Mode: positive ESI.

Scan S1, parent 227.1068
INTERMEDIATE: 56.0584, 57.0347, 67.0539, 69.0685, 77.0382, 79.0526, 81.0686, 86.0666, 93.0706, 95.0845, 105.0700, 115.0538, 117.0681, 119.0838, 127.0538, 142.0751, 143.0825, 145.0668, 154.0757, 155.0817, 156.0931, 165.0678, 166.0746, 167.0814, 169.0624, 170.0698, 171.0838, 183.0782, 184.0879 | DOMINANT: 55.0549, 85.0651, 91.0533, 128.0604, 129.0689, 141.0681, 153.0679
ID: Ion formula C15H15O2+; adduct and structure open. A better scan would help confirm this. RT = 1153 s.
Peak assignments: 55.0549 = C4H7+; 57.0347 = C3H5O+; 67.0539 = C5H7+; 69.0685 = C5H9+; 77.0382 = C6H5+; 79.0526 = C6H7+; 81.0686 = C6H9+; 85.0651 = C5H9O+; 91.0533 = C7H7+; 93.0706 = C7H9+; 95.0845 = C7H11+; 105.0700 = C8H9+; 115.0538 = C9H7+; 117.0681 = C9H9+; 119.0838 = C9H11+; 127.0538 = C10H7+; 141.0681 = C11H9+; 153.0679 = C12H9+; 165.0678 = C13H9+; 169.0624 = C12H9O+; 183.0782 = C13H11O+

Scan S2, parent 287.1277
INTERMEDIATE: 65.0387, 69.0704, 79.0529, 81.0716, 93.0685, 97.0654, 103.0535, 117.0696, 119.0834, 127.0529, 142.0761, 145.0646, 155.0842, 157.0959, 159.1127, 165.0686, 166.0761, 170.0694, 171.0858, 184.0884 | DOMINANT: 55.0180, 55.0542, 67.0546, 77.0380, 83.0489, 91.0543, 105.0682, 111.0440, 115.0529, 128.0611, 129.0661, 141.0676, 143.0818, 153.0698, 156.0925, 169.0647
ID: Ion formula probably C17H19O4+. RT = 1155 s.
Chance of each structure for C17H18O4 [M+H]+: Chlojaponilactone B, C=C1C2CC2C2(C)C=C3OC(=O)C(C)=C3C(OC(C)=O)C12: 16%; C=C1C2CC2C2(C)C=C3OC(=O)C(COC(C)=O)=C3CC12: 13%; C=CC=CC(OC(C)=O)C(C#CC#CC=CC)OC(C)=O: 4%; something else: 67%
Peak assignments: 55.0180 = C3H3O+; 55.0542 = C4H7+; 65.0387 = C5H5+; 67.0546 = C5H7+; 69.0704 = C5H9+; 77.0380 = C6H5+; 79.0529 = C6H7+; 83.0489 = C5H7O+; 91.0543 = C7H7+; 93.0685 = C7H9+; 97.0654 = C6H9O+; 103.0535 = C8H7+; 105.0682 = C8H9+; 111.0440 = C6H7O2+; 115.0529 = C9H7+; 117.0696 = C9H9+; 119.0834 = C9H11+; 127.0529 = C10H7+; 145.0646 = C10H9O+; 153.0698 = C12H9+; 155.0842 = C12H11+; 165.0686 = C13H9+; 169.0647 = C12H9O+

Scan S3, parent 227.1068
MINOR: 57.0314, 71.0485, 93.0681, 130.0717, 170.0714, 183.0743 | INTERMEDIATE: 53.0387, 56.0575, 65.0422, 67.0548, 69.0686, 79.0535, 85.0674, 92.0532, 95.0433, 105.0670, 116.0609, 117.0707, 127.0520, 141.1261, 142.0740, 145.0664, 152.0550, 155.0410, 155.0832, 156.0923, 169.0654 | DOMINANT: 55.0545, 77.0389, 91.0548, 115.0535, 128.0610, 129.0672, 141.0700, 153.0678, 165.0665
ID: Ion formula C15H15O2+; adduct and structure open. A better scan would help confirm this. RT = 1154 s.
Peak assignments: 53.0387 = C4H5+; 55.0545 = C4H7+; 67.0548 = C5H7+; 69.0686 = C5H9+; 71.0485 = C4H7O+; 77.0389 = C6H5+; 79.0535 = C6H7+; 91.0548 = C7H7+; 93.0681 = C7H9+; 115.0535 = C9H7+; 117.0707 = C9H9+; 141.0700 = C11H9+; 153.0678 = C12H9+; 169.0654 = C12H9O+

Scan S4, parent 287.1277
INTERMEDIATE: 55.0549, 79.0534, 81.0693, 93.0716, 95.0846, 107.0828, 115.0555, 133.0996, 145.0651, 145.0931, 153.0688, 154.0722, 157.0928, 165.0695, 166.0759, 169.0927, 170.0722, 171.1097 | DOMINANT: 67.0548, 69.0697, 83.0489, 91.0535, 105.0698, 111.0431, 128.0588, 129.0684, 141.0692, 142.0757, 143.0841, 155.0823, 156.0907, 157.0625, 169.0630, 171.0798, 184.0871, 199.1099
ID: Likely formula C17H18O4 ([M+H]+, ion C17H19O4+). RT = 1154 s.
Chance of each structure for C17H18O4 [M+H]+: Chlojaponilactone B, C=C1C2CC2C2(C)C=C3OC(=O)C(C)=C3C(OC(C)=O)C12: 45%; C=C1C2CC2C2(C)C=C3OC(=O)C(COC(C)=O)=C3CC12: 11%; something else: 44%
Peak assignments: 55.0549 = C4H7+; 67.0548 = C5H7+; 69.0697 = C5H9+; 79.0534 = C6H7+; 81.0693 = C6H9+; 83.0489 = C5H7O+; 91.0535 = C7H7+; 95.0846 = C7H11+; 105.0698 = C8H9+; 111.0431 = C6H7O2+; 141.0692 = C11H9+; 143.0841 = C11H11+; 145.0651 = C10H9O+; 153.0688 = C12H9+; 157.0625 = C11H9O+; 165.0695 = C13H9+; 169.0630 = C12H9O+; 171.0798 = C12H11O+; 199.1099 = C14H15O+

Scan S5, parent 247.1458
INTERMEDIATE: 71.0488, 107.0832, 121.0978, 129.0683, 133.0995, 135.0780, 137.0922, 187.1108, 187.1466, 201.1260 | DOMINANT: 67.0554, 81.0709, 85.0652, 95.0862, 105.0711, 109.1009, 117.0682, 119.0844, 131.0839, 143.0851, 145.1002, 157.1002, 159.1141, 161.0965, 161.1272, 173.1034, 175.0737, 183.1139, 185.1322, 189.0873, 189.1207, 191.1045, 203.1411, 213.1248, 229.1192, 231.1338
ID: Fragments with one fitting formula: 143.0851 C11H11+, 109.1009 C8H13+, 95.0862 C7H11+, 81.0709 C6H9+, 67.0554 C5H7+. No confident formula. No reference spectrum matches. RT = 1150 s

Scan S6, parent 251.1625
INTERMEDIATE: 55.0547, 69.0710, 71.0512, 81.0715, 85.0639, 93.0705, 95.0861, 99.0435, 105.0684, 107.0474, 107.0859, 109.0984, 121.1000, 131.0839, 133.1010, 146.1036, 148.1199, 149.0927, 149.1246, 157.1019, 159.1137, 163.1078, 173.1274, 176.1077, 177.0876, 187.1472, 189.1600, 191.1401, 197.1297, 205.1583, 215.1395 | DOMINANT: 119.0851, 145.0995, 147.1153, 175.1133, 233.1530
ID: Likely formula C15H22O3 ([M+H]+, ion C15H23O3+). RT = 1147 s.
Peak assignments: 55.0547 = C4H7+; 69.0710 = C5H9+; 85.0639 = C5H9O+; 93.0705 = C7H9+; 95.0861 = C7H11+; 99.0435 = C5H7O2+; 105.0684 = C8H9+; 107.0474 = C7H7O+; 107.0859 = C8H11+; 119.0851 = C9H11+; 147.1153 = C11H15+; 157.1019 = C12H13+; 187.1472 = C14H19+; 197.1297 = C15H17+; 205.1583 = C14H21O+; 233.1530 = C15H21O2+

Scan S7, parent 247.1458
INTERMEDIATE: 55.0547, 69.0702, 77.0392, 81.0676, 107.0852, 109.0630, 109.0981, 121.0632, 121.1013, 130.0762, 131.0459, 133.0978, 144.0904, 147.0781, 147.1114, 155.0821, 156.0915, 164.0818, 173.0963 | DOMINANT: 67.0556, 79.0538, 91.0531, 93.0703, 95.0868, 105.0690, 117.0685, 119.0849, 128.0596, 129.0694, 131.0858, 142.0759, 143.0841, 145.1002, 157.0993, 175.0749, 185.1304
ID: Tentative formulas, best first: C19H19+ 0.56. Under C19H19+: peaks explained: 157.0993 C12H13+, 143.0841 C11H11+, 119.0849 C9H11+, 117.0685 C9H9+, 107.0852 C8H11+, 105.0690 C8H9+, 93.0703 C7H9+, 91.0531 C7H7+, 79.0538 C6H7+, 77.0392 C6H5+, 69.0702 C5H9+, 55.0547 C4H7+. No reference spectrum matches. RT = 1151 s

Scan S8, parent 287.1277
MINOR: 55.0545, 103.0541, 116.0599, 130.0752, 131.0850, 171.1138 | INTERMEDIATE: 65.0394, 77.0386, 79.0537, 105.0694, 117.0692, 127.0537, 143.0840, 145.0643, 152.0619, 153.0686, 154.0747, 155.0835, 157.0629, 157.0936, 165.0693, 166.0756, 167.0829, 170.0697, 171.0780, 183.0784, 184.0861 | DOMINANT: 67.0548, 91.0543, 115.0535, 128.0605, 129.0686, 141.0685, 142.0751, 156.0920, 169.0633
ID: Ion formula probably C17H19O4+. RT = 1147 s.
Chance of each structure for C17H18O4 [M+H]+: Chlojaponilactone B, C=C1C2CC2C2(C)C=C3OC(=O)C(C)=C3C(OC(C)=O)C12: 16%; C=C1C2CC2C2(C)C=C3OC(=O)C(COC(C)=O)=C3CC12: 13%; C=CC=CC(OC(C)=O)C(C#CC#CC=CC)OC(C)=O: 4%; something else: 67%
Peak assignments: 55.0545 = C4H7+; 65.0394 = C5H5+; 67.0548 = C5H7+; 77.0386 = C6H5+; 79.0537 = C6H7+; 91.0543 = C7H7+; 103.0541 = C8H7+; 105.0694 = C8H9+; 115.0535 = C9H7+; 117.0692 = C9H9+; 127.0537 = C10H7+; 141.0685 = C11H9+; 143.0840 = C11H11+; 145.0643 = C10H9O+; 153.0686 = C12H9+; 155.0835 = C12H11+; 157.0629 = C11H9O+; 165.0693 = C13H9+; 169.0633 = C12H9O+; 171.0780 = C12H11O+; 183.0784 = C13H11O+

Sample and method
Organism or sample type: Sarcandra hainanensis
Mass spectrometer: 6520B Q-TOF LC/MS
Preparation in this study: Plant extract analysed by UPLC-MS/MS on an Agilent 6520B Q-TOF in positive mode, with separate acquisitions for precursor ranges 200-400, 400-600 and 600-1000.
Material: plant extract
Title: UPLC-MS/MS data of Sarcandra hainanensis extract
